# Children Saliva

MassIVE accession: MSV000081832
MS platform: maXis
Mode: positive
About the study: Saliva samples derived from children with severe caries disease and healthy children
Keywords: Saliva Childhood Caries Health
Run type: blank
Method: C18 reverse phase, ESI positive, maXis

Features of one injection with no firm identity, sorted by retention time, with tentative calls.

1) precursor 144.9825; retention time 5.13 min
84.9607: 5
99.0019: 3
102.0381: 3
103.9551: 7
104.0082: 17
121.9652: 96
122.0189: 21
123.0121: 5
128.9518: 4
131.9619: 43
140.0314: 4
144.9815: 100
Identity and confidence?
Likely iron adduct ion: FeC3H7NO2+. A better scan would help confirm this.

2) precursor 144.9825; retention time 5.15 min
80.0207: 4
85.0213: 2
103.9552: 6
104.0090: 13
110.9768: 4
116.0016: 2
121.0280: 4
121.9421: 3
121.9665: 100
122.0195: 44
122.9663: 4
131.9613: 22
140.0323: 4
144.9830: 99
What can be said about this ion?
Likely iron adduct ion: FeC3H7NO2+. A better scan would help confirm this.

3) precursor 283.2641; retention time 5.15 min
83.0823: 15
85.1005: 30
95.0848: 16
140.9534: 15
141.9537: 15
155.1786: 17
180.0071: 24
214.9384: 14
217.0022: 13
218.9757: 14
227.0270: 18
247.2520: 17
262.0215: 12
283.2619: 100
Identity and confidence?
Likely formula C18H34O2 ([M+H]+, ion C18H35O2+).

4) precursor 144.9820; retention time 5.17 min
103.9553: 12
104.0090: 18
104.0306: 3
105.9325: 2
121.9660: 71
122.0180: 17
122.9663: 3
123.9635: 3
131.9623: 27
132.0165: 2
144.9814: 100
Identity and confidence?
Likely iron adduct ion: FeC3H7NO2+. A better scan would help confirm this.

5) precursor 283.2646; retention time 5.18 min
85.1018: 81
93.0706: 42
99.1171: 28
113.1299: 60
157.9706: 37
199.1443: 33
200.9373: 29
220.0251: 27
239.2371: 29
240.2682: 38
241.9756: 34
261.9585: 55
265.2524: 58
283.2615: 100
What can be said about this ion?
Likely formula C18H34O2 ([M+H]+, ion C18H35O2+). Some main peaks are unassigned, so the spectrum may be mixed.

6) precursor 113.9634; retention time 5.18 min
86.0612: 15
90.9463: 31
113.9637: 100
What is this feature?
Reads as inorganic or metal-containing ion. A better scan would help confirm this.

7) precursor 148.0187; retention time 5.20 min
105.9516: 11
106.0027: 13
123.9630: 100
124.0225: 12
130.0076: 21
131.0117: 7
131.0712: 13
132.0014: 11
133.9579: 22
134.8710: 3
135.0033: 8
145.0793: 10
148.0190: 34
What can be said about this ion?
Reads as inorganic or metal-containing ion.

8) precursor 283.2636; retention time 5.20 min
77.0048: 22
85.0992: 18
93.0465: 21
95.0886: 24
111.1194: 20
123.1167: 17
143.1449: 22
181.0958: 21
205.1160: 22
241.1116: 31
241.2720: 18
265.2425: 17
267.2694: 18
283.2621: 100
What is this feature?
Ion formula probably C18H35O2+. A better scan would help confirm this. Some main peaks are unassigned, so the spectrum may be mixed.

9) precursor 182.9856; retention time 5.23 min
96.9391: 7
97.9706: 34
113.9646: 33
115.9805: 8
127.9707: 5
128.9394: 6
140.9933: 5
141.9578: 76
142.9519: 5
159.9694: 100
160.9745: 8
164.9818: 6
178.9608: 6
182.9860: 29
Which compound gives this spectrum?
Reads as inorganic or metal-containing ion.

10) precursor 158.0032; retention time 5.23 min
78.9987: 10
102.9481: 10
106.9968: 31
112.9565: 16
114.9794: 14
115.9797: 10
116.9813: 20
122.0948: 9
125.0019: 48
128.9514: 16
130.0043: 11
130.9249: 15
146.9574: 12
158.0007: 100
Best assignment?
Reads as inorganic or metal-containing ion. A better scan would help confirm this.

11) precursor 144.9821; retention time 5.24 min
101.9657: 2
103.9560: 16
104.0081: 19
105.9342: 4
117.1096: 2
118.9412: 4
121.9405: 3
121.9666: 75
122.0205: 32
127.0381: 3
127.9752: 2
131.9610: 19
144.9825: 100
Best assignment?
Likely iron adduct ion: FeC3H7NO2+.

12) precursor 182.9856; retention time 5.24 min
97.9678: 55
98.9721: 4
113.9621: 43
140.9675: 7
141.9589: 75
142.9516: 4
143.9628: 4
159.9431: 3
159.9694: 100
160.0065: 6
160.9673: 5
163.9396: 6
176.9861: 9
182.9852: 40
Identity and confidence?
Reads as inorganic or metal-containing ion.

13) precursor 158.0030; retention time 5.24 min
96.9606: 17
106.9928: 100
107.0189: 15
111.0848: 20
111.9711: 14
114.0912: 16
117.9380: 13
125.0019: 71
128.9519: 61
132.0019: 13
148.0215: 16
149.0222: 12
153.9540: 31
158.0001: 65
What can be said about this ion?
Reads as inorganic or metal-containing ion. A better scan would help confirm this.

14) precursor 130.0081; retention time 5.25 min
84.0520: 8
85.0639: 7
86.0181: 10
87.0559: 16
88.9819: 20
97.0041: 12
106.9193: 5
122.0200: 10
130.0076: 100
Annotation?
Precursor loses CO2 to 86.0181. No confident formula. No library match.

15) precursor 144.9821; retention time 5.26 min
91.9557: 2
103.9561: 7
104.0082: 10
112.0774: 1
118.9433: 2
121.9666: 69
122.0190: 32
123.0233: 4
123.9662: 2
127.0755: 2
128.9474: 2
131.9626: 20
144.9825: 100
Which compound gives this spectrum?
Likely iron adduct ion: FeC3H7NO2+. A better scan would help confirm this.

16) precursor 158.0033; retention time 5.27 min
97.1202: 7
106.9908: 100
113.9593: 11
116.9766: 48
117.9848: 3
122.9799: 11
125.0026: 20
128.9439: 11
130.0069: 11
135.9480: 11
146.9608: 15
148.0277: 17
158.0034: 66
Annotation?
Reads as inorganic or metal-containing ion. A better scan would help confirm this.

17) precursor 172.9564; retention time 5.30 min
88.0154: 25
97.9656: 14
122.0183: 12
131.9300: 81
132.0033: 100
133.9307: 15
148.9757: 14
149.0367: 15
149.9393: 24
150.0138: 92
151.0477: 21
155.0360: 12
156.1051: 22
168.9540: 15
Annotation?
Reads as inorganic or metal-containing ion. A better scan would help confirm this.

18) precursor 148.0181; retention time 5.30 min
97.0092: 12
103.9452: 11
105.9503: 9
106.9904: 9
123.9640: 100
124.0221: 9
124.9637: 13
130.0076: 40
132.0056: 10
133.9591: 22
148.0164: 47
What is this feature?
Reads as inorganic or metal-containing ion.

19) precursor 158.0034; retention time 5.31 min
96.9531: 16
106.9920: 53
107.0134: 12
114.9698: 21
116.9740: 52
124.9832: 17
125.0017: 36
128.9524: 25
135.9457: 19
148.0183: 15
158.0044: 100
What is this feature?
Reads as inorganic or metal-containing ion.

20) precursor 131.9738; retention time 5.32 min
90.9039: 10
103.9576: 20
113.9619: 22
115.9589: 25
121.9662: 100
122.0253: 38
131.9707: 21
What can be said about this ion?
Reads as inorganic or metal-containing ion.

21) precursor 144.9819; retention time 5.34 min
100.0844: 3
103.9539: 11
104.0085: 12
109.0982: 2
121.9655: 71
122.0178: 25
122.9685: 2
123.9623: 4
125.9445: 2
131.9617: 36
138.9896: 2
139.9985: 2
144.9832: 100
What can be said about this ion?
Likely iron adduct ion: FeC3H7NO2+. A better scan would help confirm this.

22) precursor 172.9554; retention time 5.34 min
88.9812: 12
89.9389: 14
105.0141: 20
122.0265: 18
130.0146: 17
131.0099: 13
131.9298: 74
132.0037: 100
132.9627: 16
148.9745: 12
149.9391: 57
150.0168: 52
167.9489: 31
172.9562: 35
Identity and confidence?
Reads as inorganic or metal-containing ion.

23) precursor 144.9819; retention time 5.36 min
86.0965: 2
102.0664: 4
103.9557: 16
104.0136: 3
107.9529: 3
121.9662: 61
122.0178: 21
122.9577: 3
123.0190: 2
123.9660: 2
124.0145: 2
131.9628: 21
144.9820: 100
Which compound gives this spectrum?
Reads as inorganic or metal-containing ion.

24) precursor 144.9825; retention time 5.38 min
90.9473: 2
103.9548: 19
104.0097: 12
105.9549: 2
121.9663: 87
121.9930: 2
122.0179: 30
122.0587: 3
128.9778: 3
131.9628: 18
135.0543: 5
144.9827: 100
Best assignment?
Likely iron adduct ion: FeC3H7NO2+.

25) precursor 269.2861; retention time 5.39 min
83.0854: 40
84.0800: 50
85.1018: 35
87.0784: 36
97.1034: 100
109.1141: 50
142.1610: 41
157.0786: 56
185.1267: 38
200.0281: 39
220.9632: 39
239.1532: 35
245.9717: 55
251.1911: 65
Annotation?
No confident formula. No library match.

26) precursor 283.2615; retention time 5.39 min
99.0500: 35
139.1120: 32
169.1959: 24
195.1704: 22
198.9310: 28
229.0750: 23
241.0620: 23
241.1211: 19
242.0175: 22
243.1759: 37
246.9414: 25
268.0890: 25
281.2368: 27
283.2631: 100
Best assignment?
Ion formula probably C18H35O2+. A better scan would help confirm this. Some main peaks are unassigned, so the spectrum may be mixed.

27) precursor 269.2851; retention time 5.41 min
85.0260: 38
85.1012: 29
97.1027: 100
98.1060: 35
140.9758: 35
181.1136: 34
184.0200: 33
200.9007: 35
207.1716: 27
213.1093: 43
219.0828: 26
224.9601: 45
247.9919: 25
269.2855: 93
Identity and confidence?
Ion formula probably C18H37O+. Some main peaks are unassigned, so the spectrum may be mixed.

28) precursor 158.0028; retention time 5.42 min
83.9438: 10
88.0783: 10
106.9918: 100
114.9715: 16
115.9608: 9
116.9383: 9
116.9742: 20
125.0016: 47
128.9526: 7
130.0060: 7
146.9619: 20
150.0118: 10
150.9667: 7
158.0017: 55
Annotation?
Reads as inorganic or metal-containing ion. A better scan would help confirm this.

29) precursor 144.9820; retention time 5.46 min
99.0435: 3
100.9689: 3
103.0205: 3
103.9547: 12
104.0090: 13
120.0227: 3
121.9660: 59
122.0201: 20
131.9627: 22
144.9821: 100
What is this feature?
Likely iron adduct ion: FeC3H7NO2+.
